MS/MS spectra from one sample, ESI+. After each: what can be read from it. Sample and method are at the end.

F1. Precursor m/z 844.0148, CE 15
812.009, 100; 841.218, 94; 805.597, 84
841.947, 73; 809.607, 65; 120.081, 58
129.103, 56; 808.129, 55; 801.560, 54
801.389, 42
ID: Not annotated. The spectrum may be mixed. Retention 8.9 min.

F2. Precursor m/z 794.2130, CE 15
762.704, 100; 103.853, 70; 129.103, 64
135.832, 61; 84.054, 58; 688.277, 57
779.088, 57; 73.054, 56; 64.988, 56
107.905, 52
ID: No annotation. The spectrum may be mixed. Retention 8.9 min.

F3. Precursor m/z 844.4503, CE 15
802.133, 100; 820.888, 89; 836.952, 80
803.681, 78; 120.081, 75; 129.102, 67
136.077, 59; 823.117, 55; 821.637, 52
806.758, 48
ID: No confident match or formula. The spectrum may be mixed. Retention 9.1 min.

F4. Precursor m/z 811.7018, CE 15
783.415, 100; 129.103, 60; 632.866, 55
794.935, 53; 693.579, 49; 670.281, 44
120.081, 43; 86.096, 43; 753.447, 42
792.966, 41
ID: No annotation. The spectrum may be mixed. Retention 9.1 min.

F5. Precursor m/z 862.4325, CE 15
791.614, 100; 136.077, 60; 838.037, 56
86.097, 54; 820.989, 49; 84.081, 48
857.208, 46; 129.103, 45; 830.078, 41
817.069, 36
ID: Not annotated. The spectrum may be mixed. Retention 9.1 min.

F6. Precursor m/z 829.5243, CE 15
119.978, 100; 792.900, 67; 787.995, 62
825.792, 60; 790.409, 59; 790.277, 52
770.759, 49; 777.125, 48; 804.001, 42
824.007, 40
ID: No annotation. The spectrum may be mixed. Retention 9.4 min.

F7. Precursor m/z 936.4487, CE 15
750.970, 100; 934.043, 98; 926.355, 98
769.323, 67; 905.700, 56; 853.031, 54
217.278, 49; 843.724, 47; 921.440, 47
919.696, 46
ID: No confident match or formula. The spectrum may be mixed. Retention 9.5 min.

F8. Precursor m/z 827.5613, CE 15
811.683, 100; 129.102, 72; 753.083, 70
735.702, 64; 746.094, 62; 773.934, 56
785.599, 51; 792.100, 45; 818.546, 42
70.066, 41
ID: Unassigned. The spectrum may be mixed. Retention 9.5 min.

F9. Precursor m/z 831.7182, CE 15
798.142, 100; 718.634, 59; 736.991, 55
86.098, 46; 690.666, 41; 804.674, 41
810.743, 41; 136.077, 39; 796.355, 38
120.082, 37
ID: Unassigned. The spectrum may be mixed. Retention 9.5 min.

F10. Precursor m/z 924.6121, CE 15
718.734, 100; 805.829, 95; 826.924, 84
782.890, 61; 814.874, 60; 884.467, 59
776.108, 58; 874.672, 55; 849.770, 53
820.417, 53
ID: Not annotated. The spectrum may be mixed. Retention 9.6 min.

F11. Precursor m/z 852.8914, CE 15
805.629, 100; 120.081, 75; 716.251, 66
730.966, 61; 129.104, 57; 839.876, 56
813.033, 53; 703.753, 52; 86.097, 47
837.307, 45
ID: No annotation. The spectrum may be mixed. Retention 9.7 min.

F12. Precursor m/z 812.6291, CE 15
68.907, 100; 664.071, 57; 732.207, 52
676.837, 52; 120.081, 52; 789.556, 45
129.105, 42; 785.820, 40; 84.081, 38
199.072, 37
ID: Not annotated. The spectrum may be mixed. Retention 9.7 min.

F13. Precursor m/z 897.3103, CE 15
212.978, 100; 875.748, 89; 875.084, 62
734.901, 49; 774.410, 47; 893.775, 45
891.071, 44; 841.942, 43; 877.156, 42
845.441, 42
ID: Unassigned. The spectrum may be mixed. Retention 9.7 min.

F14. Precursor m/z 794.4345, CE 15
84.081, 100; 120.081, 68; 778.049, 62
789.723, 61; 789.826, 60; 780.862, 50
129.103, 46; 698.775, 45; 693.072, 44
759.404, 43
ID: Unknown. The spectrum may be mixed. Retention 9.7 min.

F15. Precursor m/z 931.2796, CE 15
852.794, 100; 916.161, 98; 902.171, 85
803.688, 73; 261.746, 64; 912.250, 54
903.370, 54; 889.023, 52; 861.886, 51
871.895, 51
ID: Unassigned. The spectrum may be mixed. Retention 9.8 min.

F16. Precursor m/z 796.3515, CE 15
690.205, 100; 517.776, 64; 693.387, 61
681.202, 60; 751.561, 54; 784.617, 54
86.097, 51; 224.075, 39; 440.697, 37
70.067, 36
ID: Unknown. The spectrum may be mixed. Retention 9.8 min.

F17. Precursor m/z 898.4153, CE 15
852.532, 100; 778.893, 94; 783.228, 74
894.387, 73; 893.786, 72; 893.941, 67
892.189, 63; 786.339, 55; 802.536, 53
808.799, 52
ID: Not annotated. The spectrum may be mixed. Retention 9.9 min.

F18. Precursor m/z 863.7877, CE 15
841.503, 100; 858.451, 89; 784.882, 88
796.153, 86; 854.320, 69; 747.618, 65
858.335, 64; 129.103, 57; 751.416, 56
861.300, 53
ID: Not annotated. The spectrum may be mixed. Retention 9.9 min.

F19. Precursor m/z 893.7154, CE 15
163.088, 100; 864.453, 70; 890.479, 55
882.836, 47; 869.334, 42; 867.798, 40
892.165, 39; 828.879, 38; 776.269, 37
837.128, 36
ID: Unknown. The spectrum may be mixed. Retention 10.0 min.

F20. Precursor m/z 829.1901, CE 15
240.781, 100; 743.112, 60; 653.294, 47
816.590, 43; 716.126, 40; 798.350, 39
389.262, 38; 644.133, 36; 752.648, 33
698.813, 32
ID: Unknown. The spectrum may be mixed. Retention 10.0 min.

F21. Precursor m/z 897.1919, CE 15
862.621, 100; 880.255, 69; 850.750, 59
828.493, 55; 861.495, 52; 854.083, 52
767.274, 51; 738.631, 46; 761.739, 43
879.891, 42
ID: Unknown. The spectrum may be mixed. Retention 10.1 min.

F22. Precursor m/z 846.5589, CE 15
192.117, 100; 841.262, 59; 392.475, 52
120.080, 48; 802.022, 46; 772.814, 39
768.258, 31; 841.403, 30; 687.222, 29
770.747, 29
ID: Unassigned. The spectrum may be mixed. Retention 10.1 min.

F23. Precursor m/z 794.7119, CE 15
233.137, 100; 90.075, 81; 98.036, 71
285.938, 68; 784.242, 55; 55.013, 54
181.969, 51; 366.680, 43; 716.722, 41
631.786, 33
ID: No confident match or formula. The spectrum may be mixed. Retention 10.2 min.

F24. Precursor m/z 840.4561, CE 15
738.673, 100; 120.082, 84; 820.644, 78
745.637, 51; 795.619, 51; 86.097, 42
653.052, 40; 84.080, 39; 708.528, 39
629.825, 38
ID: Not annotated. The spectrum may be mixed. Retention 10.2 min.

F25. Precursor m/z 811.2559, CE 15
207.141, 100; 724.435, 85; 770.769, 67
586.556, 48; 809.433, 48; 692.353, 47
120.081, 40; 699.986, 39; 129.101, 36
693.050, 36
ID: No annotation. The spectrum may be mixed. Retention 10.3 min.

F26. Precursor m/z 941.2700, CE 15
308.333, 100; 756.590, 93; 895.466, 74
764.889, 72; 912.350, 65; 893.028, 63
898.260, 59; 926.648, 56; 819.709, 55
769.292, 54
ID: Mass differences fit HNCO to 898.260. The spectrum may be mixed. Retention 10.4 min.

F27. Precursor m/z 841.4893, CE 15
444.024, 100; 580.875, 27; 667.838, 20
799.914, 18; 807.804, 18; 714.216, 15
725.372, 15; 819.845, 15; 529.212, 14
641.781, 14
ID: Unknown. The spectrum may be mixed. Retention 10.5 min.

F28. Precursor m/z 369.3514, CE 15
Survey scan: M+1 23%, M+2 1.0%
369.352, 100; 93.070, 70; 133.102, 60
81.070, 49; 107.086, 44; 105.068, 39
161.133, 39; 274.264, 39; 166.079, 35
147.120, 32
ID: Ion formula probably C27H45+. Estimated probability 0.54. Retention 12.9 min.
Assigned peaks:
  81.070 C6H9+
  93.070 C7H9+
  105.068 C8H9+
  107.086 C8H11+
  133.102 C10H13+
  161.133 C12H17+
  369.352 C27H45+ (precursor)

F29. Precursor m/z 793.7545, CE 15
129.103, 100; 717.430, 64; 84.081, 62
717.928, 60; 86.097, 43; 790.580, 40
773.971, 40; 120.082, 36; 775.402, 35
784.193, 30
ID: Unknown. The spectrum may be mixed. Retention 14.6 min.

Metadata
Instrument: Waters SYNAPT G2-S
